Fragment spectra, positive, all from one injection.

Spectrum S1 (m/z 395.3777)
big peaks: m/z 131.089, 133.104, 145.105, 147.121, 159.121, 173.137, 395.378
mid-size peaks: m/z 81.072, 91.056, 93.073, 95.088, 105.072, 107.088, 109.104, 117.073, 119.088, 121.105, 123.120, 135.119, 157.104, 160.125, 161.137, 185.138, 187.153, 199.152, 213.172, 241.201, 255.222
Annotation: No confident match or formula. Observed at 471 s.

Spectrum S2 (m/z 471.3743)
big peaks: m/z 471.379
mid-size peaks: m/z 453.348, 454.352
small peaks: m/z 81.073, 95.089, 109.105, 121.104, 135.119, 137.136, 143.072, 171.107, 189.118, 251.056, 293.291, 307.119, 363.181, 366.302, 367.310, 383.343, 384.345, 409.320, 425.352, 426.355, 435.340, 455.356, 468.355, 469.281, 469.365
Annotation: Ranked ion formulas (unconfirmed): C26H51N2O5+ (64% of fragment height). Observed at 472 s.

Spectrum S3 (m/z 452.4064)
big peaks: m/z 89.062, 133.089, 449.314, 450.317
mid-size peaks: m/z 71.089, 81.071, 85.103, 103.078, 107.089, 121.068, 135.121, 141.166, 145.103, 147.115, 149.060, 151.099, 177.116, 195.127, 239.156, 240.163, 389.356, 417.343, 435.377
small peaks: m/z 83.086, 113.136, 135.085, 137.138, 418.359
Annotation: Neutral losses: NH3 to 435.377. By mass alone: 141.166 C10H21+, 89.062 C4H9O2+, 85.103 C6H13+, 81.071 C6H9+. Observed at 488 s.

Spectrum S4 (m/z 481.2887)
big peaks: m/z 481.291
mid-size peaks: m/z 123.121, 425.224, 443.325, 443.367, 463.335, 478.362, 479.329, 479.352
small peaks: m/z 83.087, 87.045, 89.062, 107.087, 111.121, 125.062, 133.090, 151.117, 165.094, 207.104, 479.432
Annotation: Best ion formula, uncertain: C32H37N2O2+. This scan alone may not settle the call. Observed at 492 s.

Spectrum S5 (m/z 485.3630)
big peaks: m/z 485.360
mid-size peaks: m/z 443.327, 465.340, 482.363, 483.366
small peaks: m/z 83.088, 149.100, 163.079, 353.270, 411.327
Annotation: The ion is C29H50NaO4+. This ion alone may not settle the call. Observed at 496 s.

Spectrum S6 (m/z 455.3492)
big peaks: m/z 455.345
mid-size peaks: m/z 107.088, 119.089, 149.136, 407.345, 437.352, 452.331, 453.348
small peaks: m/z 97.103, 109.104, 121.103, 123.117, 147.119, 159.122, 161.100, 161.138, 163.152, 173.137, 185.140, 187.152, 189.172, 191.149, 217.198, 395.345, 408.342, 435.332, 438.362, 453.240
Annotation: Neutral losses: CH4S to 407.345. By mass alone: 121.103 C9H13+. Observed at 504 s.

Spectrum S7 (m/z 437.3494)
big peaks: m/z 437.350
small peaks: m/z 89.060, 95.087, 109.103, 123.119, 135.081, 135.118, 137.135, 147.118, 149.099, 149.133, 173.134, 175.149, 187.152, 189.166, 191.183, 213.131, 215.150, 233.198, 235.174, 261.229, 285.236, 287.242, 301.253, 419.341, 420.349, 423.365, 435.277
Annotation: Neutral losses: H2O to 419.341. By mass alone: 149.133 C11H17+, 137.135 C10H17+, 135.118 C10H15+, 109.103 C8H13+, 95.087 C7H11+, 89.060 C4H9O2+. Observed at 532 s.

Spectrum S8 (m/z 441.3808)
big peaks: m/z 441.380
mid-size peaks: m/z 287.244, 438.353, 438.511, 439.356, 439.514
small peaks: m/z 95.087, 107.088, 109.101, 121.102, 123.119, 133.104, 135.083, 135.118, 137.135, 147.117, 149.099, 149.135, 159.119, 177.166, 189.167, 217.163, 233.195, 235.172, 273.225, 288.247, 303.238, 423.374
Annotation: By mass alone: 137.135 C10H17+, 135.118 C10H15+, 121.102 C9H13+, 107.088 C8H11+, 95.087 C7H11+. Observed at 536 s.

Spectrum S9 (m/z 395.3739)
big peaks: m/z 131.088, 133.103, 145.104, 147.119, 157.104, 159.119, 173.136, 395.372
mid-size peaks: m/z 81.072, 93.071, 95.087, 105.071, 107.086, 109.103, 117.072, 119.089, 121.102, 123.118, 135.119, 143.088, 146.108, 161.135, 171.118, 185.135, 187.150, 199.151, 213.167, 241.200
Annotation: By mass alone: 123.118 C9H15+, 121.102 C9H13+, 107.086 C8H11+, 95.087 C7H11+, 93.071 C7H9+, 81.072 C6H9+. Observed at 553 s.

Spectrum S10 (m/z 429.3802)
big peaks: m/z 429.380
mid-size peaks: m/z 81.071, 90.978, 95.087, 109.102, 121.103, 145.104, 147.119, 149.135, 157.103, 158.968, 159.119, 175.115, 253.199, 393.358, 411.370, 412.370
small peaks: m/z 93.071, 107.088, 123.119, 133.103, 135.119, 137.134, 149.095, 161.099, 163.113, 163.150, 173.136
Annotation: Neutral losses: H2O to 411.370, 2 H2O to 393.358. By mass alone: 163.150 C12H19+, 137.134 C10H17+, 135.119 C10H15+, 121.103 C9H13+, 109.102 C8H13+, 95.087 C7H11+, 93.071 C7H9+, 81.071 C6H9+. Observed at 565 s.

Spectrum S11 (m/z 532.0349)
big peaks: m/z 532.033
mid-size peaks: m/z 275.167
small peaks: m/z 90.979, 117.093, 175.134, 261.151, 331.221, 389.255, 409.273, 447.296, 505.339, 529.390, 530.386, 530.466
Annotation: Likely inorganic or metal-containing ion. This scan alone may not settle the call. Estimated probability 0.72. Observed at 579 s.

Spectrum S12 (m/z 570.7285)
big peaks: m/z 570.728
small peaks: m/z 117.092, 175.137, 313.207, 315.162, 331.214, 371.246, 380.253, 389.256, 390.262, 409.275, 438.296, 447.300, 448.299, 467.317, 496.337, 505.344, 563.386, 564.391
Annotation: Likely inorganic or metal-containing ion. This scan alone may not settle the call. Estimated probability 0.71. Observed at 602 s.

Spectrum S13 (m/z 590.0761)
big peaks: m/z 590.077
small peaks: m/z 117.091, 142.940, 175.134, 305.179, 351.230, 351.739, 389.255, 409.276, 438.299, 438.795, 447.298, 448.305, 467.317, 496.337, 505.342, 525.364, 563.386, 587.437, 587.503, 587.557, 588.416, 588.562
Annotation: Likely inorganic or metal-containing ion. This scan alone may not settle the call. Estimated probability 0.74. Observed at 611 s.

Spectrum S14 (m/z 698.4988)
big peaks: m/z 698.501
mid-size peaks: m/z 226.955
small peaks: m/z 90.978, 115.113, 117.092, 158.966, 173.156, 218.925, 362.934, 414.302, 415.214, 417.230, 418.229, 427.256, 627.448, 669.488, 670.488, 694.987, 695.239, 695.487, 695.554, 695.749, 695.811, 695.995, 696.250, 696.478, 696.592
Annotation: Likely inorganic or metal-containing ion. This scan alone may not settle the call. Estimated probability 0.74. Observed at 619 s.

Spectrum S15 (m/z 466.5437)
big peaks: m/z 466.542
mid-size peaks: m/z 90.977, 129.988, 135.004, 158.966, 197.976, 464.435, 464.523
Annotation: Likely inorganic or metal-containing ion. Estimated probability 0.80. Observed at 639 s.

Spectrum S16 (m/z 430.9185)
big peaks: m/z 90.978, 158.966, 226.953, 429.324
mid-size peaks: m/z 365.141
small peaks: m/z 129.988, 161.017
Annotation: Reads as salt cluster ion (C6H6O12Na7+). Estimated probability 0.84. Observed at 662 s.

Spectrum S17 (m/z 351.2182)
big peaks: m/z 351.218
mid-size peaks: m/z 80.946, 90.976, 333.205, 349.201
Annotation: Best ion formula, uncertain: C18H32NaO5+. This scan alone may not settle the call. Observed at 662 s.

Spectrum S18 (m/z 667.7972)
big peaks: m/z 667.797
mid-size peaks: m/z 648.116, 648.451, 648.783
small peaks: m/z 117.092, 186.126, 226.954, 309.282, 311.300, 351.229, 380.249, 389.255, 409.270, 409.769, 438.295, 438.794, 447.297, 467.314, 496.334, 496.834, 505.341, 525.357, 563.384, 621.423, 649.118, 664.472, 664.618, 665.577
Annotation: Likely inorganic or metal-containing ion. This scan alone may not settle the call. Estimated probability 0.54. Observed at 669 s.

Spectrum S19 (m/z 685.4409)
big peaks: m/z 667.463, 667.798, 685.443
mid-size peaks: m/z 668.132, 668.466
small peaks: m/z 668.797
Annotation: Best ion formula, uncertain: C42H63NaO4P+. This ion alone may not settle the call. Some main peaks are unassigned, so the spectrum may be mixed. Observed at 678 s.

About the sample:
Source: Homo sapiens
Instrument: impact
Sample: method: C18 RP-UHPLC, positive mode, Bruker Maxis Impact; material: Stool
Title: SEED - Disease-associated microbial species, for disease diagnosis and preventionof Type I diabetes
